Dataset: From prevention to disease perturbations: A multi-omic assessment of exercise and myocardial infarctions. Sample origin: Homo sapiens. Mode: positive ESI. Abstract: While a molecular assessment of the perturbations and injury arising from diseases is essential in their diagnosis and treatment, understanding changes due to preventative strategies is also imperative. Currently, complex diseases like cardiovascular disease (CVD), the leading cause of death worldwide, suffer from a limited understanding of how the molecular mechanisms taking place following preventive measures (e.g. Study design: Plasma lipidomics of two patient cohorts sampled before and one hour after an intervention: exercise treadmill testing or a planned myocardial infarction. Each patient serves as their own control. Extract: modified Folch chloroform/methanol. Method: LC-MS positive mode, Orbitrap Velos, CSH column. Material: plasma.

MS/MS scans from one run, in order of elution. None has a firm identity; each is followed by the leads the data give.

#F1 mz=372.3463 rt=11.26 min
(129.0910;15) "C7H13O2+",
(270.2791;16) "C17H36NO+",
(372.3466;100) "C22H46NO3+ precursor"
Assignment: Composition C22H46NO3+; not identified further. A better scan would help confirm this.

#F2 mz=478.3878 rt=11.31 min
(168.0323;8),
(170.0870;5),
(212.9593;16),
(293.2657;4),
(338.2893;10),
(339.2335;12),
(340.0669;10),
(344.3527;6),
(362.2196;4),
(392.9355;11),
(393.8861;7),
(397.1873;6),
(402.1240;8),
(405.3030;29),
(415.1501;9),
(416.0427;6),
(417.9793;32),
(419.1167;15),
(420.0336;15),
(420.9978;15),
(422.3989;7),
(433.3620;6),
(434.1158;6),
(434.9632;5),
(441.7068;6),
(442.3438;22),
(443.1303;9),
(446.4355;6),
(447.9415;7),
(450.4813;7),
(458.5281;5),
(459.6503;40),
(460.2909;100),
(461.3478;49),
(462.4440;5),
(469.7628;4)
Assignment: Ion formula probably C29H52NO4+. A better scan would help confirm this. Some main peaks are unassigned, so the spectrum may be mixed.

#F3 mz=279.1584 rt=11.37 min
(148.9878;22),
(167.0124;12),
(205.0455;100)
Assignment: Composition C16H23O4+; not identified further. A better scan would help confirm this. Some main peaks are unassigned, so the spectrum may be mixed.

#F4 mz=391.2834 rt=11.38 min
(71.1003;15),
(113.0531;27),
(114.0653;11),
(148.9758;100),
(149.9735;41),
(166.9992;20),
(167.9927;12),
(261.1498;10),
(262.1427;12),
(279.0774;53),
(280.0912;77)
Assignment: Ion formula probably C24H39O4+. A better scan would help confirm this. Some main peaks are unassigned, so the spectrum may be mixed.

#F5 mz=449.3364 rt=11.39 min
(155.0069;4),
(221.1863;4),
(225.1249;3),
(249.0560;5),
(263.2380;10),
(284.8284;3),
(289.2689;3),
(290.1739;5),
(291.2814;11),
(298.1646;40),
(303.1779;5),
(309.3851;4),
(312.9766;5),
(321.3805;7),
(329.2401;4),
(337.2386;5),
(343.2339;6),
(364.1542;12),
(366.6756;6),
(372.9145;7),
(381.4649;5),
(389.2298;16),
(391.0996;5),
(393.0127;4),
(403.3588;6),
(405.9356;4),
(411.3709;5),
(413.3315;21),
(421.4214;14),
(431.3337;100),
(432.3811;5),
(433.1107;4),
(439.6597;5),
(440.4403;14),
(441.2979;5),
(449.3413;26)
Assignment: Ion formula probably C26H45N2O4+. A better scan would help confirm this. Some main peaks are unassigned, so the spectrum may be mixed.

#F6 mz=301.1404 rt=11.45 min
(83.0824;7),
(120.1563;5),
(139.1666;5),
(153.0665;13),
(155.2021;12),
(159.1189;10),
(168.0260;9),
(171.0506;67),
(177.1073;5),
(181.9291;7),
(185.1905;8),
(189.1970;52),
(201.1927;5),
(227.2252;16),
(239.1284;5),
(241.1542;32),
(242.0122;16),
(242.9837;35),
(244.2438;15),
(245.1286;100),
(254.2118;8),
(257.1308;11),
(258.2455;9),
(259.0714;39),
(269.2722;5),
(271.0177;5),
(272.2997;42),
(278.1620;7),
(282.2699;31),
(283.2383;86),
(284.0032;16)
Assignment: Ion formula probably C16H22NaO4+. Another ion of the same compound would help confirm this.

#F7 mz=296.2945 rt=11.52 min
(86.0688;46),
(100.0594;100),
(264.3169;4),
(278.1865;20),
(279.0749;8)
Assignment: Ion formula probably C19H38NO+. A better scan would help confirm this.

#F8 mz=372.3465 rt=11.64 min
(101.0594;5) "C5H9O2+",
(106.0860;1) "C4H12NO2+",
(129.0909;23) "C7H13O2+",
(186.0581;1),
(190.1437;1),
(270.2788;16) "C17H36NO+",
(298.3100;8) "C19H40NO+ loss of C3H6O2",
(311.2941;4) "C20H39O2+ loss of C2H7NO",
(372.3465;100) "C22H46NO3+ precursor"
Assignment: Ion formula probably C22H46NO3+. A better scan would help confirm this.

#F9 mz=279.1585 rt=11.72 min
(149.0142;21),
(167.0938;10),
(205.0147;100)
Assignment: Ion formula probably C16H23O4+. Some main peaks are unassigned, so the spectrum may be mixed.

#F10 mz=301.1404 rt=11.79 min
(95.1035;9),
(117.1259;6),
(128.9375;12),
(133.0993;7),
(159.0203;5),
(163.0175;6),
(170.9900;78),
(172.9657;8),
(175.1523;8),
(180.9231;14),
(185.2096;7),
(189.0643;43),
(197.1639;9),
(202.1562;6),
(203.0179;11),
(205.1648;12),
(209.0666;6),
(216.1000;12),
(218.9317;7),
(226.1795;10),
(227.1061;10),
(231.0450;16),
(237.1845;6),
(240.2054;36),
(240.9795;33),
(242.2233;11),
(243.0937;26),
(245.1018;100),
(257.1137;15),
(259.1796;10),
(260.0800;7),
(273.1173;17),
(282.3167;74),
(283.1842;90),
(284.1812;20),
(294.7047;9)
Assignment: Composition C16H22NaO4+; not identified further. A better scan would help confirm this.

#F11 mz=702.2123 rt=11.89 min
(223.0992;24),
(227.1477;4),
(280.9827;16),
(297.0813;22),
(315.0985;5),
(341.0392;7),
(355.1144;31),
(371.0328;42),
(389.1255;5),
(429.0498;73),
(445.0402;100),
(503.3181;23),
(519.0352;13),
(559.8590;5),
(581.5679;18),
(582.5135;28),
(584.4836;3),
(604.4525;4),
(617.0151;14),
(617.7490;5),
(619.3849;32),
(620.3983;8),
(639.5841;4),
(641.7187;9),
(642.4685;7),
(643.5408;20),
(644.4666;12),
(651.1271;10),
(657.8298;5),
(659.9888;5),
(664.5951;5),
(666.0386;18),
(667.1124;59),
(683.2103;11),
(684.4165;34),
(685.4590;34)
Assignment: Likely siloxane background ion. A better scan would help confirm this.

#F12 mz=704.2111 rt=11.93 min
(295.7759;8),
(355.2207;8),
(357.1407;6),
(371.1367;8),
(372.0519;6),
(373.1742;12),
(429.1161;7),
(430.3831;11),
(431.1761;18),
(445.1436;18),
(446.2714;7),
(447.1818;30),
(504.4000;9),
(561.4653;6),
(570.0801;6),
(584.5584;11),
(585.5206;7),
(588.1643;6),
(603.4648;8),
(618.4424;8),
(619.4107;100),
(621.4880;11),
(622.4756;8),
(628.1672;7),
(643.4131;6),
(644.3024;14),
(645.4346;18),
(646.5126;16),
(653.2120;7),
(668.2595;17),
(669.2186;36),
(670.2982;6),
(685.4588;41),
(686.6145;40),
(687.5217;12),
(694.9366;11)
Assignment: Likely siloxane background ion. A better scan would help confirm this.

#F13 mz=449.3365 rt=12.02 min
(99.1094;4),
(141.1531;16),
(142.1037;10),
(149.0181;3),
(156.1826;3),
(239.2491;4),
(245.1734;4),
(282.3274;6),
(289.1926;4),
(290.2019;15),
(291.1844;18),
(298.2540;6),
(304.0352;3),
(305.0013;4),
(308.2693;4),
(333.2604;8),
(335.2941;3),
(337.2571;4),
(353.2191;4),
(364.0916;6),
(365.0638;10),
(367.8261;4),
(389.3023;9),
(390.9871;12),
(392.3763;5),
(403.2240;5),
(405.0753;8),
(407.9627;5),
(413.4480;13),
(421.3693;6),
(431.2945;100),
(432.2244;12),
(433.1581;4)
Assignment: Ion formula probably C26H45N2O4+. A better scan would help confirm this. Some main peaks are unassigned, so the spectrum may be mixed.

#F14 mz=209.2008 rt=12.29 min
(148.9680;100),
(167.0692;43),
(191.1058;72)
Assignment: Likely siloxane background ion. A better scan would help confirm this.

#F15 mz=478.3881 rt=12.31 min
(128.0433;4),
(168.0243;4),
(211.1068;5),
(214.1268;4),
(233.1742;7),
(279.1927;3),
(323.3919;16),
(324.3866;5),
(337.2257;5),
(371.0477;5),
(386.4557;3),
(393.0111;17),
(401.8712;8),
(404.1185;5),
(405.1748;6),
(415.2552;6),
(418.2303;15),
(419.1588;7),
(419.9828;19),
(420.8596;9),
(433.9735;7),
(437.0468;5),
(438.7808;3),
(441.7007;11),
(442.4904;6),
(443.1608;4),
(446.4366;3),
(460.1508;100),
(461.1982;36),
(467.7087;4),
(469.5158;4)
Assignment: Ion formula probably C29H52NO4+. Some main peaks are unassigned, so the spectrum may be mixed.

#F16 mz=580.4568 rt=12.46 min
(219.1441;5),
(270.2779;100) "C17H36NO+",
(271.2500;7),
(275.2345;4),
(302.1371;5),
(319.1702;5),
(337.1960;8),
(398.2176;4),
(521.4972;3),
(522.4547;4),
(561.5493;6),
(562.4616;61),
(563.4471;7)
Assignment: Ion formula probably C34H62NO6+. A better scan would help confirm this.
